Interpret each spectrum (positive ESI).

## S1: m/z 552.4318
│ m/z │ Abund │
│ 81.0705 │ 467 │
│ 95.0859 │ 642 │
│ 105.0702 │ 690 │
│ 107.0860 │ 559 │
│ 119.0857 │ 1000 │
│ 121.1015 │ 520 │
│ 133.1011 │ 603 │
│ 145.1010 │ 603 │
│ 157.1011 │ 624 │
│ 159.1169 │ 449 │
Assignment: By mass alone: 159.1169 C12H15+, 157.1011 C12H13+, 145.1010 C11H13+, 133.1011 C10H13+, 121.1015 C9H13+, 119.0857 C9H11+, 107.0860 C8H11+, 105.0702 C8H9+, 95.0859 C7H11+, 81.0705 C6H9+. Observed at 760 s.

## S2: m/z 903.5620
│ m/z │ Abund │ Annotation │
│ 501.2249 │ 89 │  │
│ 519.2383 │ 89 │  │
│ 531.2374 │ 197 │  │
│ 537.2480 │ 110 │ C29H35N3O7+• │
│ 547.2336 │ 661 │ C33H31N4O4+ │
│ 565.2436 │ 89 │  │
│ 575.2283 │ 158 │ C34H31N4O5+ │
│ 607.2546 │ 1000 │ C35H35N4O6+ │
│ 625.2667 │ 438 │ C35H37N4O7+ │
│ 903.5524 │ 193 │  │
Assignment: Likely formula C55H74N4O7 ([M+H]+, ion C55H75N4O7+). Likely class: Tetrapyrroles and derivatives. Confidence 0.80. Observed at 763 s.
Structure candidates for C55H74N4O7 [M+H]+, most likely first: C=Cc1c(C)c2cc3nc(c4c5nc(cc6[nH]c(cc1[nH]2)c(C)c6CC)C(C)=C5C(=O)OC4(O)C(=O)OC)C(CCC(=O)OCC=C(C)CCCC(C)CCCC(C)CCCC(C)C)C3C, p=0.29; C=Cc1c(C)c2cc3nc(c4c5[nH]c(cc6nc(cc1[nH]2)C(CO)=C6CC)c(C)c5C(=O)C4(O)C(=O)OC)C(CCC(=O)OCC=C(C)CCCC(C)CCCC(C)CCCC(C)C)C3C (in silico), p=0.09; not listed, p=0.62

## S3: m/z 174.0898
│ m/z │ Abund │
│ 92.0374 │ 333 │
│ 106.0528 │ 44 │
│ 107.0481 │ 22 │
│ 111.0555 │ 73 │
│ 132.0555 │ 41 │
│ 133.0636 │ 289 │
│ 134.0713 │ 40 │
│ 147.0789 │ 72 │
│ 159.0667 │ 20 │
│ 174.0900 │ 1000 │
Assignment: Mass differences fit HCN to 147.0789. By mass alone: 159.0667 C8H7N4+, 134.0713 C7H8N3+, 132.0555 C7H6N3+. Observed at 764 s.

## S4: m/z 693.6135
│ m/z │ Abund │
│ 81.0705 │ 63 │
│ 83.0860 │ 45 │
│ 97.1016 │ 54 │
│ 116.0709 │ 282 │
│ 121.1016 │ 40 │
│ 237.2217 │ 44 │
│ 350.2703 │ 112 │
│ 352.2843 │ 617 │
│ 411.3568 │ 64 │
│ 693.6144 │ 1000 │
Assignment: By mass alone: 121.1016 C9H13+, 116.0709 C5H10NO2+, 97.1016 C7H13+, 83.0860 C6H11+. Observed at 765 s.

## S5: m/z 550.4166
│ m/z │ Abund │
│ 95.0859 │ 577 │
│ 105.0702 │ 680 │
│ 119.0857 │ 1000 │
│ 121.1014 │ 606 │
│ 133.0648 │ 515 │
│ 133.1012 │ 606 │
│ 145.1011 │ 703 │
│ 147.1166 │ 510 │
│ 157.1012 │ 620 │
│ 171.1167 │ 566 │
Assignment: By mass alone: 171.1167 C13H15+, 157.1012 C12H13+, 147.1166 C11H15+, 145.1011 C11H13+, 133.1012 C10H13+, 121.1014 C9H13+, 119.0857 C9H11+, 105.0702 C8H9+, 95.0859 C7H11+. Observed at 767 s.

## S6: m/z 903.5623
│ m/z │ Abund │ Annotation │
│ 501.2285 │ 160 │  │
│ 519.2397 │ 168 │  │
│ 531.2372 │ 168 │  │
│ 547.2340 │ 867 │ C33H31N4O4+ │
│ 565.2466 │ 154 │  │
│ 575.2269 │ 182 │  │
│ 607.2552 │ 1000 │ C35H35N4O6+ │
│ 624.2549 │ 97 │  │
│ 625.2661 │ 497 │ C35H37N4O7+ │
│ 903.5585 │ 111 │ C55H75N4O7+ (precursor) │
Assignment: Likely formula C55H74N4O7 ([M+H]+, ion C55H75N4O7+). Likely class: Tetrapyrroles and derivatives. Confidence 0.80. Observed at 769 s.
Structure candidates for C55H74N4O7 [M+H]+, most likely first: C=Cc1c(C)c2cc3nc(c4c5nc(cc6[nH]c(cc1[nH]2)c(C)c6CC)C(C)=C5C(=O)OC4(O)C(=O)OC)C(CCC(=O)OCC=C(C)CCCC(C)CCCC(C)CCCC(C)C)C3C, p=0.29; C=Cc1c(C)c2cc3nc(c4c5[nH]c(cc6nc(cc1[nH]2)C(CO)=C6CC)c(C)c5C(=O)C4(O)C(=O)OC)C(CCC(=O)OCC=C(C)CCCC(C)CCCC(C)CCCC(C)C)C3C (in silico), p=0.09; not listed, p=0.62

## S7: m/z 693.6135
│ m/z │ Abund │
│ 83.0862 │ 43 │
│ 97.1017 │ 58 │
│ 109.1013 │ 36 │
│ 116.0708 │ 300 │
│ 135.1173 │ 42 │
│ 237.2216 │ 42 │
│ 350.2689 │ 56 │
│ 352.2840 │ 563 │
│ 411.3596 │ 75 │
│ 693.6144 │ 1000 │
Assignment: By mass alone: 135.1173 C10H15+, 116.0708 C5H10NO2+, 109.1013 C8H13+, 97.1017 C7H13+. Observed at 772 s.

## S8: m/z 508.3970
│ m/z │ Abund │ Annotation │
│ 405.3344 │ 328 │ C24H46NaO3+ │
│ 421.3283 │ 1000 │ C24H46NaO4+ (loss of C4H9NO) │
│ 508.3969 │ 311 │ C28H55NNaO5+ (precursor) │
Assignment: Tentative composition C28H55NNaO5+. Confidence 0.50. Observed at 774 s.

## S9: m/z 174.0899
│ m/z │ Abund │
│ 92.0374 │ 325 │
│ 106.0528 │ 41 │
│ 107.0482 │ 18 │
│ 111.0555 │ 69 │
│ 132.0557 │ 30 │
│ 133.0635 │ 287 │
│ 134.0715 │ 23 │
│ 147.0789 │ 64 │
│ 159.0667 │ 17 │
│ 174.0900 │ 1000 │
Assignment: Mass differences fit HCN to 147.0789. By mass alone: 159.0667 C8H7N4+, 134.0715 C7H8N3+, 132.0557 C7H6N3+. Observed at 776 s.

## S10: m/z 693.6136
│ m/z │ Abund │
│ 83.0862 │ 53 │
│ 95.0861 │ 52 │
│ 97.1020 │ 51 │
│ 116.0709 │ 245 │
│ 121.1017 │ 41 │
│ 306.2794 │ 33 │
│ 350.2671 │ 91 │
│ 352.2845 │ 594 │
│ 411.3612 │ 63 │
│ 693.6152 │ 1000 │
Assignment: Formula candidates: C42H81N2O5+ (score 0.76, explains 62%). Assuming C42H81N2O5+: assigned ions: 352.2845 C21H38NO3+, 306.2794 C20H36NO+, 121.1017 C9H13+, 116.0709 C5H10NO2+, 97.1020 C7H13+, 95.0861 C7H11+, 83.0862 C6H11+. Observed at 778 s.

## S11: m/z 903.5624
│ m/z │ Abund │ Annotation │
│ 489.2262 │ 58 │  │
│ 501.2253 │ 124 │ C29H31N3O5+• │
│ 519.2397 │ 159 │  │
│ 531.2411 │ 135 │  │
│ 547.2338 │ 743 │ C33H31N4O4+ │
│ 565.2457 │ 99 │ C33H33N4O5+ │
│ 575.2302 │ 158 │ C34H31N4O5+ │
│ 607.2550 │ 1000 │ C35H35N4O6+ │
│ 624.2545 │ 50 │  │
│ 625.2656 │ 386 │ C35H37N4O7+ │
Assignment: Likely formula C55H74N4O7 ([M+H]+, ion C55H75N4O7+). Likely class: Tetrapyrroles and derivatives. Confidence 0.80. Observed at 781 s.
Structure candidates for C55H74N4O7 [M+H]+, most likely first: C=Cc1c(C)c2cc3nc(c4c5nc(cc6[nH]c(cc1[nH]2)c(C)c6CC)C(C)=C5C(=O)OC4(O)C(=O)OC)C(CCC(=O)OCC=C(C)CCCC(C)CCCC(C)CCCC(C)C)C3C, p=0.29; C=Cc1c(C)c2cc3nc(c4c5[nH]c(cc6nc(cc1[nH]2)C(CO)=C6CC)c(C)c5C(=O)C4(O)C(=O)OC)C(CCC(=O)OCC=C(C)CCCC(C)CCCC(C)CCCC(C)C)C3C (in silico), p=0.09; not listed, p=0.62

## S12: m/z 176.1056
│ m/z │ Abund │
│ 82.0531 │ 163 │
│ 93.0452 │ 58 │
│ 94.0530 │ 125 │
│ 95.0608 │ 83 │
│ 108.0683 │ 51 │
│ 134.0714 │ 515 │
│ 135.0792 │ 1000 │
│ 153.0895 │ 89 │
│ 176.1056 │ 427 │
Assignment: By mass alone: 134.0714 C7H8N3+. Observed at 783 s.

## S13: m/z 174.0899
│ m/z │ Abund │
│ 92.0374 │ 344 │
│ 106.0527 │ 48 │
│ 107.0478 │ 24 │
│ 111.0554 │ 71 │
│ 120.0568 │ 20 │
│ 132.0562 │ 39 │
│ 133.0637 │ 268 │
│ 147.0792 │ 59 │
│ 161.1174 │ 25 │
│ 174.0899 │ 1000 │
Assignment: Mass differences fit HCN to 147.0792. By mass alone: 132.0562 C7H6N3+. Observed at 783 s.

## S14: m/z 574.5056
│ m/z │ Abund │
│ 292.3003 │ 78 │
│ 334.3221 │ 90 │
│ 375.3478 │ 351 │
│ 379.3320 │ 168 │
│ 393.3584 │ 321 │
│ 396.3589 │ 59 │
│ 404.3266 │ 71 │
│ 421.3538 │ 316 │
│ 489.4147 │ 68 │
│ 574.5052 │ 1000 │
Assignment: Not annotated. Observed at 791 s.

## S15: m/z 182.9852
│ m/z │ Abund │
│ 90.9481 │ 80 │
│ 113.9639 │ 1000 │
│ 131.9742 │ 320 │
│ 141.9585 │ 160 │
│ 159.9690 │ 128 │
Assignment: Reads as inorganic or metal-containing ion. Confidence 0.80. Observed at 792 s.

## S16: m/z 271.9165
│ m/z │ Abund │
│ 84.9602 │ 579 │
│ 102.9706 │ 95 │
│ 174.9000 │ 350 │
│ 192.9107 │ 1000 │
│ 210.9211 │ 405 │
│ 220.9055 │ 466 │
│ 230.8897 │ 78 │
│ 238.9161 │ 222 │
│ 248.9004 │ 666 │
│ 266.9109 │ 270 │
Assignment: Reads as inorganic or metal-containing ion. Confidence 0.80. Observed at 793 s.

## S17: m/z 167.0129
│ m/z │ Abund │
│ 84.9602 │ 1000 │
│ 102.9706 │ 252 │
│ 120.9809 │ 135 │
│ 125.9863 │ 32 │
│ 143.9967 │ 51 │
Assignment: Reads as inorganic or metal-containing ion. Confidence 0.80. Observed at 794 s.

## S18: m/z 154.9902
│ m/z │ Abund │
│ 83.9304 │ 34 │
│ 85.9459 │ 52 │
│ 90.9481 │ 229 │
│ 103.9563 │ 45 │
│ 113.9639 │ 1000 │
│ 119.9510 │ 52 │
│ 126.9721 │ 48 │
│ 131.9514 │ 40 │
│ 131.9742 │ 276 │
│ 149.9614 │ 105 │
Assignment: Reads as inorganic or metal-containing ion. Confidence 0.80. Observed at 794 s.

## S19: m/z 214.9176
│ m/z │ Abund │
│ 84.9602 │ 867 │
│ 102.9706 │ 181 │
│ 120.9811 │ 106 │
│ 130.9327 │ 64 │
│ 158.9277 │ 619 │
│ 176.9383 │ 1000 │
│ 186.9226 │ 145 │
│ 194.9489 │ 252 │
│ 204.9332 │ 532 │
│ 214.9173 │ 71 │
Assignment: Reads as inorganic or metal-containing ion. Confidence 0.80. Observed at 794 s.

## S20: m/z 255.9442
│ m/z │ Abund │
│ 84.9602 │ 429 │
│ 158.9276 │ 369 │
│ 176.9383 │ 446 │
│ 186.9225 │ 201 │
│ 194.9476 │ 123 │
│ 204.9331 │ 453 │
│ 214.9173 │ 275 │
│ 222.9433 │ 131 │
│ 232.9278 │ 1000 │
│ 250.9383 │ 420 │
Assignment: Reads as inorganic or metal-containing ion. Confidence 0.80. Observed at 794 s.

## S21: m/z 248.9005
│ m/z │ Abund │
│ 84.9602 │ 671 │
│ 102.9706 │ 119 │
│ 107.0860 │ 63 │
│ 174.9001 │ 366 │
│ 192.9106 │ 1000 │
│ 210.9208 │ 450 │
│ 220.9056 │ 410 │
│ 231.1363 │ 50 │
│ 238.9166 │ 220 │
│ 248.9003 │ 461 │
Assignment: Reads as inorganic or metal-containing ion. Confidence 0.80. Observed at 795 s.

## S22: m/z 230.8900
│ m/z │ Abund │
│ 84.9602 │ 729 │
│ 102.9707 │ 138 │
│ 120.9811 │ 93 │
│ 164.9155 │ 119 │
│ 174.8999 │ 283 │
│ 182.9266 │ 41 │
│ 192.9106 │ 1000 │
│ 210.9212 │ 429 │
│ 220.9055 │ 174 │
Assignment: Reads as inorganic or metal-containing ion. Confidence 0.80. Observed at 795 s.

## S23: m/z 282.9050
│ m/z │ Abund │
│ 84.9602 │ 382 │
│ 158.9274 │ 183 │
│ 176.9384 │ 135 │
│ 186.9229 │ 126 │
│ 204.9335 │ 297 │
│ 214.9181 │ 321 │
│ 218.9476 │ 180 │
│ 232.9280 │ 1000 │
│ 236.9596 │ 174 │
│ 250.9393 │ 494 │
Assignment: Reads as inorganic or metal-containing ion. Confidence 0.80. Observed at 796 s.

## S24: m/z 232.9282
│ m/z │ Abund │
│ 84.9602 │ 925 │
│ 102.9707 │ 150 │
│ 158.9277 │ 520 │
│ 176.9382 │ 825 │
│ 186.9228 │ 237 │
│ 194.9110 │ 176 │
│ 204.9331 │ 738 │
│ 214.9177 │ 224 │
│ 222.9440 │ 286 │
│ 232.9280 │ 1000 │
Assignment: Reads as inorganic or metal-containing ion. Confidence 0.80. Observed at 796 s.

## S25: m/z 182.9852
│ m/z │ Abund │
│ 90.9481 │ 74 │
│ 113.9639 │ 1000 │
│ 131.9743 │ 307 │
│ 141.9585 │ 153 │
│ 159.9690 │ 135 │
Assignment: Reads as inorganic or metal-containing ion. Confidence 0.80. Observed at 797 s.

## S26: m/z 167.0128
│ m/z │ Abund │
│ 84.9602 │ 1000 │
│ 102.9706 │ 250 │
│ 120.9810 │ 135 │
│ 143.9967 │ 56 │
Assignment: Reads as inorganic or metal-containing ion. Confidence 0.80. Observed at 799 s.

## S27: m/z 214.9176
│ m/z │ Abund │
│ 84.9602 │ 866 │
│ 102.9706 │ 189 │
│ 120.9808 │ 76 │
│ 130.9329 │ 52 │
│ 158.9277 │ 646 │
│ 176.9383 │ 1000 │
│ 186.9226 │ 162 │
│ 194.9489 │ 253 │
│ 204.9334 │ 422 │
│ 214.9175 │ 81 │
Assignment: Reads as inorganic or metal-containing ion. Confidence 0.80. Observed at 799 s.

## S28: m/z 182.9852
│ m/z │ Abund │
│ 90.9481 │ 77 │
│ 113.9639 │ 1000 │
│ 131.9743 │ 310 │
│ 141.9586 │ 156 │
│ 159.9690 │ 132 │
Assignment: Reads as inorganic or metal-containing ion. Confidence 0.80. Observed at 802 s.

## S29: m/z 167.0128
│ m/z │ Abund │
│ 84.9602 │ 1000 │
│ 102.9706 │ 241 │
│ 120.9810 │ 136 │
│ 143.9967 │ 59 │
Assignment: Reads as inorganic or metal-containing ion. Confidence 0.80. Observed at 804 s.

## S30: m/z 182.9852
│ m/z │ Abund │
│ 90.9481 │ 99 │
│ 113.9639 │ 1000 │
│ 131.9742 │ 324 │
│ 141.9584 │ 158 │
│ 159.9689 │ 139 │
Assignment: Reads as inorganic or metal-containing ion. Confidence 0.80. Observed at 808 s.

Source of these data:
Source given for the study: environmental samples
Acquired on: Q Exactive
Preparation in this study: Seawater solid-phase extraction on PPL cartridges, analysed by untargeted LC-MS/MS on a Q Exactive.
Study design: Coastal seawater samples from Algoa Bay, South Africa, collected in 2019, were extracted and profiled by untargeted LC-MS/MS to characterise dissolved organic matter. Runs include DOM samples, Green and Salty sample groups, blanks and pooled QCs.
Material: coastal sea water DOM
Extract: PPL solid-phase extraction
Dataset: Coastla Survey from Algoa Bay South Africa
